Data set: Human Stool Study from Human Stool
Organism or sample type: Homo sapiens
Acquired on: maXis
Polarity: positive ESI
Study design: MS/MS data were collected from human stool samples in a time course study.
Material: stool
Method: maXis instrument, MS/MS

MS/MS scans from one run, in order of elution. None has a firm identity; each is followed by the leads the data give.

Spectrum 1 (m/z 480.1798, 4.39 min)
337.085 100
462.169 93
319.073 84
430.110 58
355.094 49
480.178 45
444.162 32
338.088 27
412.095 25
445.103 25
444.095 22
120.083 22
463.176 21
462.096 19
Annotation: Mass differences fit H2O to 462.169, 2 H2O to 444.162. Candidate ion formulas, none certain: C22H30N3O7S+ (72% of fragment height). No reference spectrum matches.

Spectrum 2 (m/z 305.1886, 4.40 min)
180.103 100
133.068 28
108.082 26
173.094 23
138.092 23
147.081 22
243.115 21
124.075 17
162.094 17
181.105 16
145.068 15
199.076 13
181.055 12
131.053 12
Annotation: Best ion formula, uncertain: C17H25N2O3+. A better scan would help confirm this. (p = 0.71)

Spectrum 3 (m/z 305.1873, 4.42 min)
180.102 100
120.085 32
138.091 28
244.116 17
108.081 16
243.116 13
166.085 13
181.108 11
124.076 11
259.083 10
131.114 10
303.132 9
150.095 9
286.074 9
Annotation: Best ion formula, uncertain: C17H25N2O3+. A better scan would help confirm this. (p = 0.74)

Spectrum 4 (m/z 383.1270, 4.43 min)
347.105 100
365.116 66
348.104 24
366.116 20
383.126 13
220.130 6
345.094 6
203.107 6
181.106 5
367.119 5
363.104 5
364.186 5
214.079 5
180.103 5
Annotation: Mass differences fit H2O to 365.116, 2 H2O to 347.105. Formula: undetermined. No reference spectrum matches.

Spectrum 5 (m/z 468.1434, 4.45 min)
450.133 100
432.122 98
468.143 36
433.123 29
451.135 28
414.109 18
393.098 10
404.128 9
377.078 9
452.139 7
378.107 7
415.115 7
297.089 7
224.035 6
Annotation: Mass differences fit H2O to 450.133, 2 H2O to 432.122, 3 H2O to 414.109. Candidate ion formulas, none certain: C20H23FN3O9+ (96% of fragment height); C26H21F3NO4+ (93% of fragment height). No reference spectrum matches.

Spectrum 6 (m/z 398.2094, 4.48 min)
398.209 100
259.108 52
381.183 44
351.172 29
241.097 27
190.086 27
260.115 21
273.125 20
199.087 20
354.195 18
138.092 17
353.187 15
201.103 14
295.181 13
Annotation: Mass differences fit NH3 to 381.183, CH3NO to 353.187. Likely formula C22H27N3O4 ([M+H]+, ion C22H28N3O4+). Likely class: Tetrapyrroles and derivatives. (p = 0.87)

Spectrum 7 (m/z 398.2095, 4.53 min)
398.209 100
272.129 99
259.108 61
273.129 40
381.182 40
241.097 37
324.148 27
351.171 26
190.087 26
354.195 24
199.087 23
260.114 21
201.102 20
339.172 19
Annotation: Mass differences fit NH3 to 381.182. Best ion formula, uncertain: C22H28N3O4+. (p = 0.63)

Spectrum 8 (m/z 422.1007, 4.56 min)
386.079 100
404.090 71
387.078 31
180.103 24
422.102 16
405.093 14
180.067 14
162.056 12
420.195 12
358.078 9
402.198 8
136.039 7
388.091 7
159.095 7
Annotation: Mass differences fit H2O to 404.090, 2 H2O to 386.079. Formula: undetermined. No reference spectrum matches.

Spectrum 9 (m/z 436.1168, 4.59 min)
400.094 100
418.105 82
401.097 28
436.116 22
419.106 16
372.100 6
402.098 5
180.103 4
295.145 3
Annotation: Mass differences fit H2O to 418.105, 2 H2O to 400.094. Candidate ion formulas, none certain: C19H24ClNNaO7+ (88% of fragment height). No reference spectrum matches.

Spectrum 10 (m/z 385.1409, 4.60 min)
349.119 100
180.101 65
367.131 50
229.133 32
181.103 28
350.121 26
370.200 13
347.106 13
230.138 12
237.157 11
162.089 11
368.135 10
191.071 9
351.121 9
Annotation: Mass differences fit H2O to 367.131, 2 H2O to 349.119. Formula: undetermined. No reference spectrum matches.

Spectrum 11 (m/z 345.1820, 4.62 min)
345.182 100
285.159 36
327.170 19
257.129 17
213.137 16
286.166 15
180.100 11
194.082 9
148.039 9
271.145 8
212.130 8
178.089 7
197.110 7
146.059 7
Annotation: Mass differences fit H2O to 327.170, C2H4O2 to 285.159. Best ion formula, uncertain: C19H25N2O4+. (p = 0.83).
Ranked candidates for C19H24N2O4 [M+H]+: CC1=NC(=Cc2[nH]c(C)c(CCC(=O)O)c2C)C(C)=C1CCC(=O)O 0.10; other 0.90

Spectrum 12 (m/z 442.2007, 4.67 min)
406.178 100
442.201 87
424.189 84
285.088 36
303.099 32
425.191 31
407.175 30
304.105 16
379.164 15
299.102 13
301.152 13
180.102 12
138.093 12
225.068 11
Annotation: Mass differences fit H2O to 424.189, 2 H2O to 406.178. Likely formula C23H27N3O6 ([M+H]+, ion C23H28N3O6+). (p = 0.86)

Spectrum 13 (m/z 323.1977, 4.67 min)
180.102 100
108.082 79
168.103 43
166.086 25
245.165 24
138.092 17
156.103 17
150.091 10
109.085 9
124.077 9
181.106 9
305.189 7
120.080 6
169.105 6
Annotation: Best ion formula, uncertain: C17H27N2O4+. (p = 0.64)

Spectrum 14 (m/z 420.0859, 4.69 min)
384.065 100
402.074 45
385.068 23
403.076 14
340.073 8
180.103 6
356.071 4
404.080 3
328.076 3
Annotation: Mass differences fit H2O to 402.074, 2 H2O to 384.065. Best ion formula, uncertain: C21H14N3O7+. A better scan would help confirm this. (p = 0.73)

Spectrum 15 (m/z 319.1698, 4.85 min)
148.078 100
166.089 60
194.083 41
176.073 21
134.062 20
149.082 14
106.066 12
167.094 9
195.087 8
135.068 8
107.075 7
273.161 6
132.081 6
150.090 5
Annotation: Candidate ion formulas, none certain: C14H27N2O4S+ (93% of fragment height). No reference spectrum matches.

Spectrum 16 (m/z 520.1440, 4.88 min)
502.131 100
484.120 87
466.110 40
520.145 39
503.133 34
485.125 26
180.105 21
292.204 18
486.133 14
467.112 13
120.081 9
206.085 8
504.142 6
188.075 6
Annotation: Mass differences fit H2O to 502.131, 2 H2O to 484.120, 3 H2O to 466.110. Candidate ion formulas, none certain: C26H27NNaO7S+ (92% of fragment height). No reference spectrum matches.

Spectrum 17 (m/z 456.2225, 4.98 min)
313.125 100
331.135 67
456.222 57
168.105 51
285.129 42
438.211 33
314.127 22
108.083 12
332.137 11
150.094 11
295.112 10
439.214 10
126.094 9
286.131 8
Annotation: Mass differences fit H2O to 438.211. Low-mass fragments fit 108.083 C7H10N+. Formula: undetermined. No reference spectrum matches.

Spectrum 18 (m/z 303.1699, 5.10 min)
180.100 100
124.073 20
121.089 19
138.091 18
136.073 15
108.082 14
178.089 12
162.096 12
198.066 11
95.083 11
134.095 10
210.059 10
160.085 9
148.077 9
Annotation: Likely formula C17H22N2O3 ([M+H]+, ion C17H23N2O3+). A better scan would help confirm this. (p = 0.78)

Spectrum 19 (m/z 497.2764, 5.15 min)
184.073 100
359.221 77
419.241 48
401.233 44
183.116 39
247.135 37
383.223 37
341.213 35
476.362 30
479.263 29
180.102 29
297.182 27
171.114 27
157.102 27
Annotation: Mass differences fit H2O to 479.263. Candidate ion formulas, none certain: C27H37N4O5+ (95% of fragment height). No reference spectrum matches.

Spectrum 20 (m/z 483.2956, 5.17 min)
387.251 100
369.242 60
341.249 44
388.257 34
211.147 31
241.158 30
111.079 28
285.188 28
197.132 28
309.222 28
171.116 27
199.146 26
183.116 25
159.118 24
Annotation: Formula: undetermined. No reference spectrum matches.

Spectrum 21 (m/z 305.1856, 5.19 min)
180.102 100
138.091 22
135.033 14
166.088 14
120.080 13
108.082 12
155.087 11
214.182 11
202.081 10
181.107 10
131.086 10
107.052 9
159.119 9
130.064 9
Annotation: Low-mass fragments fit 108.082 C7H10N+. Candidate ion formulas, none certain: C17H25N2O3+ (79% of fragment height). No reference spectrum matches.

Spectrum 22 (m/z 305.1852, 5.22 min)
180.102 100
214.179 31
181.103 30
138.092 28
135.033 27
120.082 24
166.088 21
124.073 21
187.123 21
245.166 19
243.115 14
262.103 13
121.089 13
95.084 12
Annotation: Mass differences fit C2H4O2 to 245.166. Candidate ion formulas, none certain: C17H25N2O3+ (87% of fragment height). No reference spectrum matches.

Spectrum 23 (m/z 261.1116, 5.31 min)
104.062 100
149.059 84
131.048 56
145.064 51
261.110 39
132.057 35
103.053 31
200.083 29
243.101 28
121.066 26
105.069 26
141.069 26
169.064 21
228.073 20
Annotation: Mass differences fit H2O to 243.101. Composition C15H17O4+; not identified further. A better scan would help confirm this. (p = 0.98)

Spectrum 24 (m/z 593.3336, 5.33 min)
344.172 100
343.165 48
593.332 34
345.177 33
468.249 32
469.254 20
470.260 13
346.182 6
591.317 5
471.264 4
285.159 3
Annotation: Likely formula C33H44N4O6 ([M+H]+, ion C33H45N4O6+). Likely class: Tetrapyrroles and derivatives. (p = 0.88).
Ranked candidates for C33H44N4O6 [M+H]+: CCC1=C(C)C(=O)NC1CC1=NC(=Cc2[nH]c(CC3NC(=O)C(CC)C3C)c(C)c2CCC(=O)O)C(CCC(=O)O)=C1C (in silico) 0.12; CCC=C(C)C(Cc1[nH]c(C=C2N=C(CC3NC(=O)C(C)=C3CC)C(C)=C2CCC(=O)O)c(CCC(=O)O)c1C)NC=O 0.04; other 0.84

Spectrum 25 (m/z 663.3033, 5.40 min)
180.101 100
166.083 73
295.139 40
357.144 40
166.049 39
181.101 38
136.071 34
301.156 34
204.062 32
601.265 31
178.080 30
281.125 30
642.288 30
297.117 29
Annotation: Likely formula C35H42N4O9 ([M+H]+, ion C35H43N4O9+). Likely class: Tetrapyrroles and derivatives. A better scan would help confirm this. (p = 0.79).
Ranked candidates for C35H42N4O9 [M+H]+: COC(=O)C1C(=O)c2c([nH]c(Cc3[nH]c(C=O)c(C)c3CCO)c2C)C1c1[nH]c(CC2NC(=O)C(CCO)=C2C)c(C)c1CCC(=O)O (in silico) 0.16; other 0.84

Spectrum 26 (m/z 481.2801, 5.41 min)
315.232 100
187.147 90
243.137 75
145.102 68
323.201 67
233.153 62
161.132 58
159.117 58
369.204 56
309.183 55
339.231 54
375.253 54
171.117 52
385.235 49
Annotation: Best ion formula, uncertain: C26H41O8+. (p = 0.76)

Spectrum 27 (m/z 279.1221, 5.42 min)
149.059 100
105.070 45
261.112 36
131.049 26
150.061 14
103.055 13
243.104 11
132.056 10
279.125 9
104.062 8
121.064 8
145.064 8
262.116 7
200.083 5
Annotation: Mass differences fit H2O to 261.112, 2 H2O to 243.104. Likely formula C15H18O5 ([M+H]+, ion C15H19O5+). (p = 0.84).
Ranked candidates for C15H18O5 [M+H]+: CC(CC(=O)CC(C)c1ccc(C(=O)O)cc1)C(=O)O (in silico) 0.15; other 0.85

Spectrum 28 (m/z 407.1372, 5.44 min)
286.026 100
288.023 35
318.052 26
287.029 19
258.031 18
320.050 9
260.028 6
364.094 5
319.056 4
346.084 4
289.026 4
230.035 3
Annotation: [M+H]+ of C20H23ClN2O5: Amlodipine metabolite M9, CCOC(=O)c1c(COCCN)nc(C)c(C(=O)OC)c1-c1ccccc1Cl. Much of the strong signal is not assigned to this ion.

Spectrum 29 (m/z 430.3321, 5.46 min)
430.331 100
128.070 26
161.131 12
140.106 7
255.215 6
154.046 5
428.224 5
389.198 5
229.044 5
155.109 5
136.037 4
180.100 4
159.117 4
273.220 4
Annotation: Best ion formula, uncertain: C27H44NO3+.
